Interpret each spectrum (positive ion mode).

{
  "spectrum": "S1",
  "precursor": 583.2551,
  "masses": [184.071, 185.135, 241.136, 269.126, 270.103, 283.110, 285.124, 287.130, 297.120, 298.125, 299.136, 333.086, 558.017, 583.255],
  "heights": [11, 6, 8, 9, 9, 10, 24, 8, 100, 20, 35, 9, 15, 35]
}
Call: Ion formula probably C33H35N4O6+. Retention 5.1 min.
Chance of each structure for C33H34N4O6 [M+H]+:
  14% C=CC1=C(C)C(=O)NC1=Cc1[nH]c(Cc2[nH]c3c(c2CCC(=O)O)C(C)C2=C(C=C)C(=O)NC2=C3)c(CCC(=O)O)c1C
  4% COc1cn2c(c(Cc3c4n(cc(OC)c3=O)-c3c(ccnc3CC(C)C)C4O)c1=O)C(=O)c1ccnc(CC(C)C)c1-2 (in silico)
  82% not listed
Assigned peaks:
  184.071 C7H10N3O3+
  241.136 C8H21N2O6+
  270.103 C18H12N3+
  583.255 precursor

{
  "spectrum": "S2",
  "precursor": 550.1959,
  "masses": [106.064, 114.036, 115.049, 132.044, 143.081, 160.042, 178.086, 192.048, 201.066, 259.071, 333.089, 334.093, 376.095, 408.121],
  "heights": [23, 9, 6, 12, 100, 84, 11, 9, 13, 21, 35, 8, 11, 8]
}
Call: Tentatively CCN1CCN(C(=O)NC(C(=O)NC(C(=O)OC)C2NC(C(=O)O)C(C)(C)S2)c2ccccc2)C(=O)C1=O or a related isomer (C24H31N5O8S, [M+H]+). Class: Carboxylic acids and derivatives. Retention 4.1 min.
Chance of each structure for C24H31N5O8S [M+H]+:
  63% CCN1CCN(C(=O)NC(C(=O)NC(C(=O)OC)C2NC(C(=O)O)C(C)(C)S2)c2ccccc2)C(=O)C1=O
  37% not listed
Assigned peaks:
  106.064 C7H8N+
  114.036 C5H8NS+
  115.049 C4H7N2O2+
  132.044 C8H6NO+
  143.081 C6H11N2O2+
  160.042 C6H10NO2S+
  178.086 C10H12NO2+

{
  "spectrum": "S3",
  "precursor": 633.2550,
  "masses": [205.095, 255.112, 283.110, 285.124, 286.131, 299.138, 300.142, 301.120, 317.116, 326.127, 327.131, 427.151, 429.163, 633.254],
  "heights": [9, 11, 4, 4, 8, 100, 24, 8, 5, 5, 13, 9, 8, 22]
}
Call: Ion formula probably C33H37N4O9+. Retention 5.3 min.
Assigned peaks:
  255.112 C15H15N2O2+
  299.138 C17H19N2O3+
  326.127 C21H16N3O+
  633.254 precursor

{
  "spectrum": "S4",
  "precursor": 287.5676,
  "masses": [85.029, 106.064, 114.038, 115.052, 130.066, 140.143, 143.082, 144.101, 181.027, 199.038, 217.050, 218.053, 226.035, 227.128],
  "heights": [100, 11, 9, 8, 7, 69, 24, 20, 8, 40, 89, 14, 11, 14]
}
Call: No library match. No formula scored well. By mass alone: 85.029 C4H5O2+. Retention 3.6 min.

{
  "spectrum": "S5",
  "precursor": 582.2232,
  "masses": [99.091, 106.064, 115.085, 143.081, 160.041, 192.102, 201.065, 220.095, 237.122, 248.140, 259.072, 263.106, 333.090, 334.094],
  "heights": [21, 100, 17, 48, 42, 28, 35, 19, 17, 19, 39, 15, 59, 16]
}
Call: Likely formula C25H35N5O9S ([M+H]+, ion C25H36N5O9S+). Retention 3.7 min.
Chance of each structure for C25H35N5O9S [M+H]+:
  15% CCOC(=O)C(NC(=O)C(NC(=O)NCCN(CC)C(=O)C(=O)O)c1ccccc1)C1NC(C(=O)O)C(C)(C)S1 (in silico)
  85% not listed
Assigned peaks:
  99.091 C5H11N2+
  106.064 C7H8N+
  143.081 C6H11N2O2+
  160.041 C6H10NO2S+
  192.102 C11H14NO2+
  220.095 C12H14NO3+
  237.122 C12H17N2O3+

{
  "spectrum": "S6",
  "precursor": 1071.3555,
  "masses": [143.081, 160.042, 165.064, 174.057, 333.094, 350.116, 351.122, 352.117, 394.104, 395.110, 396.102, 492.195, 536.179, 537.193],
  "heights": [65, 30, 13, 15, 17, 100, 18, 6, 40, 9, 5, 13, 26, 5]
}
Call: Ion formula probably C46H59N10O16S2+. Retention 3.7 min.
Chance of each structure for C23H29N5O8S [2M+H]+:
  30% CCN1CCN(C(=O)NC(C(=O)NC(C(=O)O)C2NC(C(=O)O)C(C)(C)S2)c2ccccc2)C(=O)C1=O
  70% not listed
Assigned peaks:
  143.081 C6H11N2O2+
  160.042 C6H10NO2S+

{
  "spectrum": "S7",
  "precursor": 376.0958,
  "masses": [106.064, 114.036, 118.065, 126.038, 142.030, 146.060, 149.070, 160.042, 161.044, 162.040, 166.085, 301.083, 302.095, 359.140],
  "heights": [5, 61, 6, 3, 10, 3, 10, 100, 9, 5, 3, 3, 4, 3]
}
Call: Likely formula C17H17N3O5S ([M+H]+, ion C17H18N3O5S+). Retention 3.9 min.
Chance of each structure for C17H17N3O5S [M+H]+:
  46% CC1(C)SC2C(NC(=O)C(N=C=O)c3ccccc3)C(=O)N2C1C(=O)O
  8% CC1(C)SC2C(N3C(=O)NC(c4ccccc4)C3=O)C(=O)N2C1C(=O)O
  46% not listed
Assigned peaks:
  106.064 C7H8N+
  114.036 C5H8NS+
  118.065 C8H8N+
  142.030 C6H8NOS+
  149.070 C8H9N2O+
  160.042 C6H10NO2S+
  162.040 C5H8NO5+

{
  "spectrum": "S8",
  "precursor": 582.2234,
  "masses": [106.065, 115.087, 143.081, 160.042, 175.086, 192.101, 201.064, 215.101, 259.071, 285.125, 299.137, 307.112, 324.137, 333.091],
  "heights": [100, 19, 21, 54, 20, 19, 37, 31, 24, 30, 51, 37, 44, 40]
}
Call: Ion formula probably C25H36N5O9S+. This scan alone may not settle the call. Retention 3.9 min.
Assigned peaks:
  106.065 C7H8N+
  115.087 C5H11N2O+
  143.081 C6H11N2O2+
  160.042 C6H10NO2S+
  175.086 C10H11N2O+
  192.101 C11H14NO2+
  215.101 C9H15N2O4+

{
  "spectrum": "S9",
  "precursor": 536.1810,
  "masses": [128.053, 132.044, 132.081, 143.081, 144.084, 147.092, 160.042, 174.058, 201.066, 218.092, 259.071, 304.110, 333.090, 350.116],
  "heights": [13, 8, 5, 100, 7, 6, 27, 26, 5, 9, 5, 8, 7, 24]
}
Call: Tentatively CCN1CCN(C(=O)NC(C(=O)NC(C(=O)O)C2NC(C(=O)O)C(C)(C)S2)c2ccccc2)C(=O)C1=O or a related isomer (C23H29N5O8S, [M+H]+). Class: Carboxylic acids and derivatives. Retention 3.6 min.
Chance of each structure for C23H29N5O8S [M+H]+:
  69% CCN1CCN(C(=O)NC(C(=O)NC(C(=O)O)C2NC(C(=O)O)C(C)(C)S2)c2ccccc2)C(=O)C1=O
  31% not listed
Assigned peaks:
  128.053 C6H10NS+
  132.044 C8H6NO+
  132.081 C9H10N+
  143.081 C6H11N2O2+
  147.092 C9H11N2+
  160.042 C6H10NO2S+
  174.058 C7H12NO2S+
  218.092 C11H12N3O2+

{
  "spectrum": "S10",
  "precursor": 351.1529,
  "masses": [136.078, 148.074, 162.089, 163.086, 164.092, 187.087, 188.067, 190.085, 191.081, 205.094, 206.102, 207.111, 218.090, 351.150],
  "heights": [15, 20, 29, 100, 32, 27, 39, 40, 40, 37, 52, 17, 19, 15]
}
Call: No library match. No formula scored well. Neutral losses: C6H10O4 to 205.094, C8H13NO5 to 148.074. Retention 3.6 min.

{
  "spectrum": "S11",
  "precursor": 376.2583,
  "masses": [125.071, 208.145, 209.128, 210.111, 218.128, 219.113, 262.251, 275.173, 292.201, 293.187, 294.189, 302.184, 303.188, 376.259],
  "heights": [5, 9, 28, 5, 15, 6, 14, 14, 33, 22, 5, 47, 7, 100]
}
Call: Tentatively CC(C)(C)C(=O)Nc1cc(NC(=O)C(C)(C)C)cc(NC(=O)C(C)(C)C)c1 (C21H33N3O3, [M+H]+). Class: Benzene and substituted derivatives. Retention 5.5 min.
Chance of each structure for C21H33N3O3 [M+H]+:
  70% CC(C)(C)C(=O)Nc1cc(NC(=O)C(C)(C)C)cc(NC(=O)C(C)(C)C)c1
  30% not listed
Assigned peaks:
  125.071 C6H9N2O+
  209.128 C11H17N2O2+
  210.111 C11H16NO3+
  218.128 C12H16N3O+
  219.113 C12H15N2O2+
  275.173 C16H23N2O2+
  292.201 C16H26N3O2+ loss of C5H8O
  302.184 C17H24N3O2+ loss of C4H10O
  376.259 precursor

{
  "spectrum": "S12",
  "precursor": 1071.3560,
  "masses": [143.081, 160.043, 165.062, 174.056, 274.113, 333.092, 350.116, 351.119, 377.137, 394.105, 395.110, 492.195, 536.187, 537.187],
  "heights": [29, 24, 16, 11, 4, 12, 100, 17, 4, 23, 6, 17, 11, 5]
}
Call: Ion formula probably C46H59N10O16S2+. Retention 3.6 min.
Chance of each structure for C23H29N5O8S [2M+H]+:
  30% CCN1CCN(C(=O)NC(C(=O)NC(C(=O)O)C2NC(C(=O)O)C(C)(C)S2)c2ccccc2)C(=O)C1=O
  70% not listed
Assigned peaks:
  143.081 C6H11N2O2+
  160.043 C6H10NO2S+

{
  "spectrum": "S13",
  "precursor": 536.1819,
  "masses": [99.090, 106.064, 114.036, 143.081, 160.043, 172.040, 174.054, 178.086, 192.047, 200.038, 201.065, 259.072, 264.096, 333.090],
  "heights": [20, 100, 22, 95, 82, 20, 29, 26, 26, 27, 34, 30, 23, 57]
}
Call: Likely formula C23H29N5O8S ([M+H]+, ion C23H30N5O8S+). Retention 3.5 min.
Chance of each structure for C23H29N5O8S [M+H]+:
  30% CCN1CCN(C(=O)NC(C(=O)NC(C(=O)O)C2NC(C(=O)O)C(C)(C)S2)c2ccccc2)C(=O)C1=O
  22% CCN(CCNC(=O)NC(C(=O)NC1C(=O)N2C1SC(C)(C)C2C(=O)O)c1ccccc1)C(=O)C(=O)O
  48% not listed
Assigned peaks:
  99.090 C5H11N2+
  106.064 C7H8N+
  114.036 C5H8NS+
  143.081 C6H11N2O2+
  160.043 C6H10NO2S+
  174.054 C10H8NO2+
  178.086 C10H12NO2+
  192.047 C10H10NOS+

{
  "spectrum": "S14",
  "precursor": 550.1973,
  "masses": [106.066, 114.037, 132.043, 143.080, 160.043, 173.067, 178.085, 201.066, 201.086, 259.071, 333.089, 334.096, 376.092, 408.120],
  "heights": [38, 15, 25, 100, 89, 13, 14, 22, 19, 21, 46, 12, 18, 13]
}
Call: Tentatively CCN1CCN(C(=O)NC(C(=O)NC(C(=O)OC)C2NC(C(=O)O)C(C)(C)S2)c2ccccc2)C(=O)C1=O or a related isomer (C24H31N5O8S, [M+H]+). Class: Carboxylic acids and derivatives. Retention 4.1 min.
Chance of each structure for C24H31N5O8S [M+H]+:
  62% CCN1CCN(C(=O)NC(C(=O)NC(C(=O)OC)C2NC(C(=O)O)C(C)(C)S2)c2ccccc2)C(=O)C1=O
  38% not listed
Assigned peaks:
  106.066 C7H8N+
  114.037 C5H8NS+
  132.043 C8H6NO+
  143.080 C6H11N2O2+
  160.043 C6H10NO2S+
  173.067 C5H9N4O3+
  178.085 C10H12NO2+
  201.086 C8H13N2O4+

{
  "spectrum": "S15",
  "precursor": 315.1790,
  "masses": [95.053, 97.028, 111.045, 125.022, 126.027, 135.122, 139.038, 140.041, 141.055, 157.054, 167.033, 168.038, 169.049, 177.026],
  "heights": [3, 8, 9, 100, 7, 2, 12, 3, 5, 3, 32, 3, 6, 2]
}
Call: Ion formula probably C16H27O6+. Retention 5.9 min.
Assigned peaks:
  97.028 C5H5O2+
  111.045 C6H7O2+
  125.022 C6H5O3+
  139.038 C7H7O3+
  141.055 C7H9O3+
  167.033 C8H7O4+
  169.049 C8H9O4+

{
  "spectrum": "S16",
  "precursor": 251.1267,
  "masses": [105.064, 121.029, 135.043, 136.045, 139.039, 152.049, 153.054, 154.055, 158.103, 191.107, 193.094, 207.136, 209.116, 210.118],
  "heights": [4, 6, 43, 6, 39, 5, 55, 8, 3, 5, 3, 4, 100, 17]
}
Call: Likely formula C14H18O4 ([M+H]+, ion C14H19O4+). Retention 5.4 min.
Assigned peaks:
  121.029 C7H5O2+
  135.043 C8H7O2+
  139.039 C7H7O3+
  153.054 C8H9O3+ loss of C6H10O
  191.107 C12H15O2+ loss of C2H4O2
  207.136 C13H19O2+ loss of CO2
  209.116 C12H17O3+ loss of C2H2O

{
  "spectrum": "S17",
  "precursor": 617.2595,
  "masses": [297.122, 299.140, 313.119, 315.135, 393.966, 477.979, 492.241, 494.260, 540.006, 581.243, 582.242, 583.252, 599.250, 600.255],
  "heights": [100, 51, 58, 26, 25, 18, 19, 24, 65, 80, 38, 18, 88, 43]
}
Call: Ion formula probably C33H37N4O8+. Retention 5.2 min.
Assigned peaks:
  297.122 C17H17N2O3+
  492.241 C29H34NO6+
  581.243 C33H33N4O6+ loss of 2 H2O
  599.250 C33H35N4O7+ loss of H2O

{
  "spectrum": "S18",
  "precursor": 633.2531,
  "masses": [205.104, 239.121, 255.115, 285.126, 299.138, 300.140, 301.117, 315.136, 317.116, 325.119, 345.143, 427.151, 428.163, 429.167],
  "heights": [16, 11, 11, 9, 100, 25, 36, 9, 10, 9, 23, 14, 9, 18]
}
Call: Ion formula probably C33H37N4O9+. This spectrum alone may not be enough to confirm it. Retention 5.1 min.
Assigned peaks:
  239.121 C8H19N2O6+
  317.116 C21H17O3+

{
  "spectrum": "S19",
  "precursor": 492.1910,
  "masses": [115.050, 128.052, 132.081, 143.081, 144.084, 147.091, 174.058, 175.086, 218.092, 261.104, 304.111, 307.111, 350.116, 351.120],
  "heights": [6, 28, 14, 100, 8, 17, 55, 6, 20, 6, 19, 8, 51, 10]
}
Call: [M+H]+ of C22H29N5O6S, probably CCN1CCN(C(=O)NC(C(=O)NCC2NC(C(=O)O)C(C)(C)S2)c2ccccc2)C(=O)C1=O. Class: Carboxylic acids and derivatives. Retention 3.6 min.
Chance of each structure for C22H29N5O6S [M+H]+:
  75% CCN1CCN(C(=O)NC(C(=O)NCC2NC(C(=O)O)C(C)(C)S2)c2ccccc2)C(=O)C1=O
  25% not listed
Assigned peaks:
  115.050 C4H7N2O2+
  128.052 C6H10NS+
  132.081 C9H10N+
  143.081 C6H11N2O2+ from *N1CCN(CC)C(=O)C1=O
  147.091 C9H11N2+
  174.058 C7H12NO2S+ from *CC1NC(C(=O)O)C(C)(C)S1
  175.086 C10H11N2O+
  218.092 C11H12N3O2+
  304.111 C15H18N3O2S+

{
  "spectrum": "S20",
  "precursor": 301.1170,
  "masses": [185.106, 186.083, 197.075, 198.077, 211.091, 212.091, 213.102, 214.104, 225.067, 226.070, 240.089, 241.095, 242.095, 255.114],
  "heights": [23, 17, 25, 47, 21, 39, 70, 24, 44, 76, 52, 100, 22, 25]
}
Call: Likely formula C16H16N2O4 ([M+H]+, ion C16H17N2O4+). Retention 3.8 min.
Assigned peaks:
  185.106 C12H13N2+
  198.077 C9H12NO4+
  212.091 C10H14NO4+ loss of C6H3N
  213.102 C13H13N2O+ loss of C3H4O3
  225.067 C13H9N2O2+ loss of C3H8O2
  241.095 C14H13N2O2+ loss of C2H4O2
  255.114 C15H15N2O2+ loss of CH2O2

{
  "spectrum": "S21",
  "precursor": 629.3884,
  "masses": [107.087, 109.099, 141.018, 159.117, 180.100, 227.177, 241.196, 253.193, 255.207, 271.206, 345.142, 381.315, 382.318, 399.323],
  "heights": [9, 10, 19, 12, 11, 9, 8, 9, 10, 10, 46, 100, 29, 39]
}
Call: Likely formula C33H56O11 ([M+H]+, ion C33H57O11+). Retention 5.0 min.

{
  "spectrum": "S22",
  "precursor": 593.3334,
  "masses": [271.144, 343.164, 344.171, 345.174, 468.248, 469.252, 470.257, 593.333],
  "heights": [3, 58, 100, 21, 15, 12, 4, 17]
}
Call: Likely formula C33H44N4O6 ([M+H]+, ion C33H45N4O6+). Class: Tetrapyrroles and derivatives. Retention 4.1 min.
Chance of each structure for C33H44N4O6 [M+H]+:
  16% CCC1=C(C)C(Cc2[nH]c(C=C3N=C(CC4NC(=O)C(C)C4CC)C(C)=C3CCC(=O)O)c(CCC(=O)O)c2C)NC1=O (in silico)
  84% not listed

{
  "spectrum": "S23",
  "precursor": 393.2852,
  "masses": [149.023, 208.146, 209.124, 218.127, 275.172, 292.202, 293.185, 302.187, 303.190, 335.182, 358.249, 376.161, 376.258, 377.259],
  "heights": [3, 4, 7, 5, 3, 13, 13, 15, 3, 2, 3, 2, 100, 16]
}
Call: Tentatively CC(C)(C)C(=O)Nc1cc(NC(=O)C(C)(C)C)cc(NC(=O)C(C)(C)C)c1 (C21H33N3O3, [M+NH4]+). Class: Benzene and substituted derivatives. Retention 5.5 min.
Chance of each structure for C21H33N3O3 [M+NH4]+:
  66% CC(C)(C)C(=O)Nc1cc(NC(=O)C(C)(C)C)cc(NC(=O)C(C)(C)C)c1
  5% N-[3,5-bis(2-methylbutanoylamino)phenyl]-2-methylbutanamide, CCC(C)C(=O)Nc1cc(NC(=O)C(C)CC)cc(NC(=O)C(C)CC)c1
  29% not listed
Assigned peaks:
  218.127 C12H16N3O+
  292.202 C16H26N3O2+
  293.185 C16H25N2O3+
  376.258 C21H34N3O3+ loss of NH3

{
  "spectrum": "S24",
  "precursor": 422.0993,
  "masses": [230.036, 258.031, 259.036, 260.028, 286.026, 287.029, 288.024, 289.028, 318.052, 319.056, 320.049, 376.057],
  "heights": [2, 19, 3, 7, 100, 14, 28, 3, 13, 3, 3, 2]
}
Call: [M+H]+ of C20H20ClNO7, probably O-Des[2-aminoethyl]-O-carboxymethyl dehydroamlodipine, CCOC(=O)c1c(COCC(=O)O)nc(C)c(C(=O)OC)c1-c1ccccc1Cl. Class: Benzene and substituted derivatives. Retention 5.0 min.
Chance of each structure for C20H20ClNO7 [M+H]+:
  88% O-Des[2-aminoethyl]-O-carboxymethyl dehydroamlodipine, CCOC(=O)c1c(COCC(=O)O)nc(C)c(C(=O)OC)c1-c1ccccc1Cl
  12% not listed
Assigned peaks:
  258.031 C14H9ClNO2+
  286.026 C15H9ClNO3+
  318.052 C16H13ClNO4+

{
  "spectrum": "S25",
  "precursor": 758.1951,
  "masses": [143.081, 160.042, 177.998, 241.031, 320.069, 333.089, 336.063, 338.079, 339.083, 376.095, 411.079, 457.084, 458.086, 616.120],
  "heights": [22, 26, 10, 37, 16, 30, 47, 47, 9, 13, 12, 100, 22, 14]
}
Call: Ion formula probably C29H40N7O11S3+. Retention 3.5 min.
Assigned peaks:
  143.081 C6H11N2O2+
  160.042 C6H10NO2S+

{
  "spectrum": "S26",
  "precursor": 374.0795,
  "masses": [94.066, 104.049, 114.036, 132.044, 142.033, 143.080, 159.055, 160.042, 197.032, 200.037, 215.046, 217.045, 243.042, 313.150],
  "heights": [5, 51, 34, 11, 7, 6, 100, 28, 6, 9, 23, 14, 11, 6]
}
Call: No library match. Formula candidates: C17H16N3O5S+ (94% of fragment height). Top candidate: [M+H]+ of C17H15N3O5S. Assuming C17H16N3O5S+: main product ions: 200.037 C8H10NO3S+, 160.042 C6H10NO2S+, 159.055 C9H7N2O+, 142.033 C6H8NOS+, 132.044 C8H6NO+, 114.036 C5H8NS+, 104.049 C7H6N+, 94.066 C6H8N+. Retention 4.2 min.

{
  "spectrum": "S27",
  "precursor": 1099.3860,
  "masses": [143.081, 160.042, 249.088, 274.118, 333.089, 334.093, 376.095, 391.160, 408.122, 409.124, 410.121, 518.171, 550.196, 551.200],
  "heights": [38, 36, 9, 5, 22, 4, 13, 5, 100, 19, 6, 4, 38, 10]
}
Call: Ion formula probably C48H63N10O16S2+. Retention 4.2 min.
Chance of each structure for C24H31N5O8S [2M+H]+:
  30% CCN1CCN(C(=O)NC(C(=O)NC(C(=O)OC)C2NC(C(=O)O)C(C)(C)S2)c2ccccc2)C(=O)C1=O
  70% not listed
Assigned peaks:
  143.081 C6H11N2O2+
  160.042 C6H10NO2S+

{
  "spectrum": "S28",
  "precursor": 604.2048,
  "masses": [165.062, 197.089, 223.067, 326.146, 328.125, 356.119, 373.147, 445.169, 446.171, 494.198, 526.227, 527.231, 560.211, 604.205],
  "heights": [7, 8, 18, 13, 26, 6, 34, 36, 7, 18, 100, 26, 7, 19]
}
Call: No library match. Formula candidates: C26H38NO13S+ (100% of fragment height). Retention 4.3 min.

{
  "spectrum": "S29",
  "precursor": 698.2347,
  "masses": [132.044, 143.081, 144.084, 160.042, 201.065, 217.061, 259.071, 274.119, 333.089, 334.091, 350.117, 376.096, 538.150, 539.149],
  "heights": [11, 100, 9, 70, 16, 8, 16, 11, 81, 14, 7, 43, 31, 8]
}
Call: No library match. Formula candidates: C38H40N3O6S2+ (100% of fragment height). Retention 3.7 min.

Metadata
Sample origin: Homo sapiens
MS platform: maXis
Material: plasma
Dataset: S aureus infection biomarkers
Repository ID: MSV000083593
